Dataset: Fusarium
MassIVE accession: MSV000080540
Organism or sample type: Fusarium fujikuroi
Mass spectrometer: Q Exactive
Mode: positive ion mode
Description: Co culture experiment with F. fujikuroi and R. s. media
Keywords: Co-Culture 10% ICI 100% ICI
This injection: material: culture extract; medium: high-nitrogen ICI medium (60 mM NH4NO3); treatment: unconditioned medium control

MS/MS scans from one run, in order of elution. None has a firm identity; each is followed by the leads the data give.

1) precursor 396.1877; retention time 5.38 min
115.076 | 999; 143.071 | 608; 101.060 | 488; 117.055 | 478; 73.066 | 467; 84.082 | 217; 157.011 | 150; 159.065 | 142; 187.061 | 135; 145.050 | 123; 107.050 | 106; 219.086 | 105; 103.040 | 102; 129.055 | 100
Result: Tentative composition C16H30NO10+. Estimated probability 0.66.
Peak formulas, by exact mass: 73.066 = C4H9O+; 101.060 = C5H9O2+; 103.040 = C4H7O3+; 107.050 = C7H7O+; 115.076 = C6H11O2+; 117.055 = C5H9O3+; 129.055 = C6H9O3+; 145.050 = C6H9O4+; 159.065 = C7H11O4+; 187.061 = C8H11O5+; 219.086 = C9H15O6+

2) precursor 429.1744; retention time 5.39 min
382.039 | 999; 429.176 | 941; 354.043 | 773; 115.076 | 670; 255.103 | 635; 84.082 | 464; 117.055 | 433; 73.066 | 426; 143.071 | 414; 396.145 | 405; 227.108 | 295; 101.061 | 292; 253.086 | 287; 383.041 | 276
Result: Fragments with one fitting formula: 117.055 C5H9O3+, 115.076 C6H11O2+, 101.061 C5H9O2+, 84.082 C5H10N+, 73.066 C4H9O+.

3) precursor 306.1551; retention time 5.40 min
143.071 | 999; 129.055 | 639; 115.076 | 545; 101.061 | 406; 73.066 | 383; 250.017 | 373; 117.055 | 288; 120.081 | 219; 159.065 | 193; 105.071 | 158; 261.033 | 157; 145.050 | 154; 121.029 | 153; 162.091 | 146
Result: Ranked ion formulas (unconfirmed): C13H24NO7+ 0.64. Assuming C13H24NO7+: fragments: 162.091 C10H12NO+, 159.065 C7H11O4+, 145.050 C6H9O4+, 129.055 C6H9O3+, 121.029 C7H5O2+, 117.055 C5H9O3+, 115.076 C6H11O2+, 105.071 C8H9+, 101.061 C5H9O2+, 73.066 C4H9O+.

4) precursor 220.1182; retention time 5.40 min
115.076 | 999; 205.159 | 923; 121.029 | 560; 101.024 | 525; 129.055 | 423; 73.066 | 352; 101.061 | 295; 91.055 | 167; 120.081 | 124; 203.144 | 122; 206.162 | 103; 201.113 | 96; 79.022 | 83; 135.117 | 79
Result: Mass differences fit C3H9NO2 to 129.055. Fragments with one fitting formula: 115.076 C6H11O2+, 101.061 C5H9O2+, 101.024 C4H5O3+, 91.055 C7H7+, 73.066 C4H9O+.

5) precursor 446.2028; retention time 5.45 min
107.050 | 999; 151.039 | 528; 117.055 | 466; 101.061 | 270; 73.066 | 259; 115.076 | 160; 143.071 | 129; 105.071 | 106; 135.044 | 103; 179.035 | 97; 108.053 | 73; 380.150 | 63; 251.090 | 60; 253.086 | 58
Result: Fragments with one fitting formula: 117.055 C5H9O3+, 115.076 C6H11O2+, 107.050 C7H7O+, 105.071 C8H9+, 101.061 C5H9O2+, 73.066 C4H9O+.

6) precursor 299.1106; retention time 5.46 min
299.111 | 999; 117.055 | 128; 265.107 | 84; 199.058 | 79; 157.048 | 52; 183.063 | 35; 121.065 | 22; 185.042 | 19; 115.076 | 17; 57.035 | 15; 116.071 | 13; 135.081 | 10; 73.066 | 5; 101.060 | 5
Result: C12H20NaO7+; most likely C12H20O7 as [M+Na]+. No structure assigned. This ion alone may not settle the call. Estimated probability 0.81.
Peak formulas, by exact mass: 57.035 = C3H5O+; 73.066 = C4H9O+; 101.060 = C5H9O2+; 115.076 = C6H11O2+; 117.055 = C5H9O3+; 121.065 = C8H9O+; 135.081 = C9H11O+; 157.048 = C5H10NaO4+; 183.063 = C7H12NaO4+; 185.042 = C6H10NaO5+; 199.058 = C7H12NaO5+; 299.111 = C12H20NaO7+ precursor

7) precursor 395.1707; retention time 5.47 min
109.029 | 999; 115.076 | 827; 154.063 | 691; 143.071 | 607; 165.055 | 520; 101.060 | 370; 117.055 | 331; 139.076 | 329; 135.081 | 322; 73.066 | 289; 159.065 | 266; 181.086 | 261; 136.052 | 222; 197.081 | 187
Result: Ranked ion formulas (unconfirmed): C20H27O8+ 0.52. The first would be C20H26O8 as [M+H]+. Assuming C20H27O8+: fragment formulas: 197.081 C10H13O4+, 181.086 C10H13O3+, 165.055 C9H9O3+, 159.065 C7H11O4+, 139.076 C8H11O2+, 135.081 C9H11O+, 117.055 C5H9O3+, 115.076 C6H11O2+, 109.029 C6H5O2+, 101.060 C5H9O2+, 73.066 C4H9O+.

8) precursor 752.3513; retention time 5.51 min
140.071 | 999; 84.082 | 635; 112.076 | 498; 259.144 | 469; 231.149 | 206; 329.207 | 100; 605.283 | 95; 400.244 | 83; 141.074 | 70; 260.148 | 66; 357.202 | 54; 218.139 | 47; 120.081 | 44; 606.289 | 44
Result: Fragments with one fitting formula: 112.076 C6H10NO+, 84.082 C5H10N+.

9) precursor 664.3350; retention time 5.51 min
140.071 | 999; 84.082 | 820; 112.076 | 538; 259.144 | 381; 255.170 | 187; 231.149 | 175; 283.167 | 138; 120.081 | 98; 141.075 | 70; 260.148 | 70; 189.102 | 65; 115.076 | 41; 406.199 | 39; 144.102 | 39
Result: Fragments with one fitting formula: 120.081 C8H10N+, 112.076 C6H10NO+, 84.082 C5H10N+.

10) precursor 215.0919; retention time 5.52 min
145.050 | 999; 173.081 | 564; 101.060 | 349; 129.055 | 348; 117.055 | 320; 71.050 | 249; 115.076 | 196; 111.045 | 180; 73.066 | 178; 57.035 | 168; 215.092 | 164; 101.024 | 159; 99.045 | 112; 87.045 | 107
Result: Tentative composition C10H15O5+. Estimated probability 0.83.
Peak formulas, by exact mass: 57.035 = C3H5O+; 71.050 = C4H7O+; 73.066 = C4H9O+; 87.045 = C4H7O2+; 99.045 = C5H7O2+; 101.024 = C4H5O3+; 101.060 = C5H9O2+; 111.045 = C6H7O2+; 115.076 = C6H11O2+; 117.055 = C5H9O3+ (loss of C5H6O2); 129.055 = C6H9O3+ (loss of C4H6O2); 145.050 = C6H9O4+ (loss of C4H6O); 173.081 = C8H13O4+ (loss of C2H2O); 215.092 = C10H15O5+ precursor

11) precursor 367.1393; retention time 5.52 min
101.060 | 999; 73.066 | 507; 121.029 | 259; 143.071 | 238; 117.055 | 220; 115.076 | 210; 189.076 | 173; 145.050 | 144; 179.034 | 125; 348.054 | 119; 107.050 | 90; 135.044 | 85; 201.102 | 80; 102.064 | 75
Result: Ranked ion formulas (unconfirmed): C18H23O8+ 0.69; C19H19N4O4+ 0.23. The first would be C18H22O8 as [M+H]+. Assuming C18H23O8+: fragment formulas: 189.076 C8H13O5+, 179.034 C9H7O4+, 145.050 C6H9O4+, 135.044 C8H7O2+, 121.029 C7H5O2+, 117.055 C5H9O3+, 115.076 C6H11O2+, 107.050 C7H7O+, 101.060 C5H9O2+, 73.066 C4H9O+.

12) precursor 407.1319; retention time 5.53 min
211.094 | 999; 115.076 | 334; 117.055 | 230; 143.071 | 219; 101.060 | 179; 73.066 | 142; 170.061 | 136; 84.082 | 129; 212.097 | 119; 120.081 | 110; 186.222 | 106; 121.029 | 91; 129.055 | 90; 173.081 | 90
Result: Fragments with one fitting formula: 120.081 C8H10N+, 117.055 C5H9O3+, 101.060 C5H9O2+, 84.082 C5H10N+, 73.066 C4H9O+.

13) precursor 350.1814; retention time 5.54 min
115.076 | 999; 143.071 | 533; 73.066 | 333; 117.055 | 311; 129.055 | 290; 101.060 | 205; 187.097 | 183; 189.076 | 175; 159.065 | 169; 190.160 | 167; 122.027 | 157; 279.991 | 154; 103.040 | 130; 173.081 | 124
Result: Tentative composition C15H28NO8+. Estimated probability 0.75.
Peak formulas, by exact mass: 73.066 = C4H9O+; 101.060 = C5H9O2+; 103.040 = C4H7O3+; 115.076 = C6H11O2+; 117.055 = C5H9O3+; 129.055 = C6H9O3+; 159.065 = C7H11O4+; 173.081 = C8H13O4+; 187.097 = C9H15O4+; 189.076 = C8H13O5+; 190.160 = C13H20N+

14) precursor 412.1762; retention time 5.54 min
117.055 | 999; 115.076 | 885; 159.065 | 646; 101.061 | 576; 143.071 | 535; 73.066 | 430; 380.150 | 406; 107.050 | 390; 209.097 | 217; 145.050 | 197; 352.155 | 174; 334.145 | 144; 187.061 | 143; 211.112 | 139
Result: Mass differences fit C8H13NO5 to 209.097. Fragments with one fitting formula: 117.055 C5H9O3+, 107.050 C7H7O+, 101.061 C5H9O2+, 73.066 C4H9O+. Ranked ion formulas (unconfirmed): C23H26NO6+ 0.45.

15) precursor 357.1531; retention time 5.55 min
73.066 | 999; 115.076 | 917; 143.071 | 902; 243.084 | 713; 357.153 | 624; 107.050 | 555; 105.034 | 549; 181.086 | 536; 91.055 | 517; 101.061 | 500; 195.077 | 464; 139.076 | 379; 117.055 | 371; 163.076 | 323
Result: Fragments with one fitting formula: 117.055 C5H9O3+, 115.076 C6H11O2+, 107.050 C7H7O+, 101.061 C5H9O2+, 91.055 C7H7+, 73.066 C4H9O+.

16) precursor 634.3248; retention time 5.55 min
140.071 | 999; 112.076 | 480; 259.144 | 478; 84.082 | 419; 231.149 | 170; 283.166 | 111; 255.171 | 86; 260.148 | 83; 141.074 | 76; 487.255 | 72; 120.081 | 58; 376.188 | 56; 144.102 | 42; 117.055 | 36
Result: Fragments with one fitting formula: 120.081 C8H10N+, 84.082 C5H10N+.

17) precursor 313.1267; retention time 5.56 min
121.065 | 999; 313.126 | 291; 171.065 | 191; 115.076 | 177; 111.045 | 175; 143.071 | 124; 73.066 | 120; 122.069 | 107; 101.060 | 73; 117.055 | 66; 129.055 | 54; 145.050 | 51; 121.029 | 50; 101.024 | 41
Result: Tentative composition C14H18N4NaO3+. Estimated probability 0.51.
Peak formulas, by exact mass: 73.066 = C4H9O+; 101.024 = C4H5O3+; 101.060 = C5H9O2+; 111.045 = C6H7O2+; 115.076 = C6H11O2+; 117.055 = C5H9O3+; 121.029 = C7H5O2+; 121.065 = C8H9O+; 129.055 = C6H9O3+; 145.050 = C5H6N4Na+; 171.065 = C7H8N4Na+; 313.126 = C14H18N4NaO3+ precursor

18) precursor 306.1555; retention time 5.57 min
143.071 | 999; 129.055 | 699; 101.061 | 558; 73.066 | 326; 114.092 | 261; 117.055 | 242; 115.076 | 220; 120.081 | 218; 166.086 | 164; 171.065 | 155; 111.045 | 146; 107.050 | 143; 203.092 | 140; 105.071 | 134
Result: Tentative composition C13H24NO7+. Estimated probability 0.59.
Peak formulas, by exact mass: 73.066 = C4H9O+; 101.061 = C5H9O2+; 105.071 = C8H9+; 107.050 = C7H7O+; 111.045 = C6H7O2+; 115.076 = C6H11O2+; 117.055 = C5H9O3+; 129.055 = C6H9O3+; 166.086 = C9H12NO2+; 171.065 = C8H11O4+; 203.092 = C9H15O5+

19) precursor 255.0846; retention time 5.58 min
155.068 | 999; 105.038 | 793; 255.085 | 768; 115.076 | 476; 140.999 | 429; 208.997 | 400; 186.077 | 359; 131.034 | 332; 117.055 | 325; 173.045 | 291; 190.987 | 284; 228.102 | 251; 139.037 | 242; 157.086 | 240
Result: Fragments with one fitting formula: 117.055 C5H9O3+, 115.076 C6H11O2+.

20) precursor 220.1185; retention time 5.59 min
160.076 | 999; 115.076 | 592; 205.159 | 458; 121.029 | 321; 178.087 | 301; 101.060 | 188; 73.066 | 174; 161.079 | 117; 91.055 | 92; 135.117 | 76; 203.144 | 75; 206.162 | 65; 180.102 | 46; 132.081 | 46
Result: Fragments with one fitting formula: 101.060 C5H9O2+, 73.066 C4H9O+.

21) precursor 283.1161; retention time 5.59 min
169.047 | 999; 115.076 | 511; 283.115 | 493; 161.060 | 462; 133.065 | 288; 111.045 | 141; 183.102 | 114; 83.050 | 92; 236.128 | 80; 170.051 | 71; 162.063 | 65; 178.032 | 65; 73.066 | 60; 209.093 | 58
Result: Fragments with one fitting formula: 111.045 C6H7O2+, 83.050 C5H7O+, 73.066 C4H9O+.

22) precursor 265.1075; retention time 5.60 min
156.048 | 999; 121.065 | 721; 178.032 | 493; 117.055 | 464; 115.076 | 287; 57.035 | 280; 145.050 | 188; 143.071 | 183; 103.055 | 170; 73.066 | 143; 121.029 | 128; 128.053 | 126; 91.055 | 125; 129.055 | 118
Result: Mass differences fit C6H10O5 to 103.055. Fragments with one fitting formula: 129.055 C6H9O3+, 121.065 C8H9O+, 117.055 C5H9O3+, 103.055 C8H7+, 91.055 C7H7+, 73.066 C4H9O+.

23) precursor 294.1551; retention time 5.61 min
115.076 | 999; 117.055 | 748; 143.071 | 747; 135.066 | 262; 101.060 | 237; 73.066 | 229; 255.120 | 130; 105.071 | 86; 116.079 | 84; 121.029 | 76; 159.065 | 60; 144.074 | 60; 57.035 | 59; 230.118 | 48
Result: C12H24NO7+; most likely C12H20O7 as [M+NH4]+. No structure assigned. Estimated probability 0.88.
Peak formulas, by exact mass: 57.035 = C3H5O+; 73.066 = C4H9O+; 101.060 = C5H9O2+; 105.071 = C8H9+; 115.076 = C6H11O2+; 117.055 = C5H9O3+; 121.029 = C7H5O2+; 135.066 = C5H11O4+; 159.065 = C7H11O4+

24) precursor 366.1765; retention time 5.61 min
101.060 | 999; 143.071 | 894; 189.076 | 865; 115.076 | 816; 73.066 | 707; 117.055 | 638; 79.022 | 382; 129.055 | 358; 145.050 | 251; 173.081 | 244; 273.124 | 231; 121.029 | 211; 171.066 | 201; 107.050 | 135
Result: Fragments with one fitting formula: 129.055 C6H9O3+, 117.055 C5H9O3+, 115.076 C6H11O2+, 107.050 C7H7O+, 101.060 C5H9O2+, 73.066 C4H9O+. Ranked ion formulas (unconfirmed): C16H32NO4S2+ 0.11.

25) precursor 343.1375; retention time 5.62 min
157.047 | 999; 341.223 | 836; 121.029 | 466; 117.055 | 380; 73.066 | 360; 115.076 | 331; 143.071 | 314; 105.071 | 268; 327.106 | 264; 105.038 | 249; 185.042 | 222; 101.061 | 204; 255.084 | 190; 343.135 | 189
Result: Tentative composition C16H23O8+. The call may need more than this one scan.

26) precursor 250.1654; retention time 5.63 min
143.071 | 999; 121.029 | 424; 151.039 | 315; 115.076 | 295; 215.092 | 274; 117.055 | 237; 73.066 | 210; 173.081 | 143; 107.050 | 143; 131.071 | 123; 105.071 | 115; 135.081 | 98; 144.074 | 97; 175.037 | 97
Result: Tentative composition C11H24NO5+. Estimated probability 0.79.
Peak formulas, by exact mass: 73.066 = C4H9O+; 105.071 = C8H9+; 107.050 = C7H7O+; 115.076 = C6H11O2+; 117.055 = C5H9O3+; 121.029 = C7H5O2+; 131.071 = C6H11O3+; 135.081 = C9H11O+; 173.081 = C8H13O4+ (loss of C3H11NO)

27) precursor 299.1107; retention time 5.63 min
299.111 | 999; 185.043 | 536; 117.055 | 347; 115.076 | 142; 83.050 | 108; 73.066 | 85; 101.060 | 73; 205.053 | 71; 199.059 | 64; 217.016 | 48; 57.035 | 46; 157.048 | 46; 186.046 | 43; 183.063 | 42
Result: Tentative composition C12H20NaO7+. Estimated probability 0.53.
Peak formulas, by exact mass: 57.035 = C3H5O+; 73.066 = C4H9O+; 83.050 = C5H7O+; 101.060 = C5H9O2+; 115.076 = C6H11O2+; 117.055 = C5H9O3+; 157.048 = C5H10NaO4+; 183.063 = C7H12NaO4+; 185.043 = C6H10NaO5+; 199.059 = C7H12NaO5+; 299.111 = C12H20NaO7+ precursor

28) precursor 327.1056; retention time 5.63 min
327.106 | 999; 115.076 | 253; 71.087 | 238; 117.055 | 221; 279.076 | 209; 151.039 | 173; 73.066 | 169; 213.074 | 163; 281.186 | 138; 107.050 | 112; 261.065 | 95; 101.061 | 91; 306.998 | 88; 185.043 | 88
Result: Fragments with one fitting formula: 117.055 C5H9O3+, 115.076 C6H11O2+, 107.050 C7H7O+, 101.061 C5H9O2+, 73.066 C4H9O+, 71.087 C5H11+.

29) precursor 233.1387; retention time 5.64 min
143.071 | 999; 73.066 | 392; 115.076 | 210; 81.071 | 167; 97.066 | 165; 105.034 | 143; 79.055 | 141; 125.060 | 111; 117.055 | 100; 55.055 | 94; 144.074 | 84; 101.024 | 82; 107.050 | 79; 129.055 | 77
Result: Tentative composition C11H21O5+. The call may need more than this one scan. Estimated probability 0.69.
Peak formulas, by exact mass: 55.055 = C4H7+; 73.066 = C4H9O+; 79.055 = C6H7+; 81.071 = C6H9+; 97.066 = C6H9O+; 101.024 = C4H5O3+; 105.034 = C7H5O+; 107.050 = C7H7O+; 115.076 = C6H11O2+; 117.055 = C5H9O3+; 125.060 = C7H9O2+; 129.055 = C6H9O3+
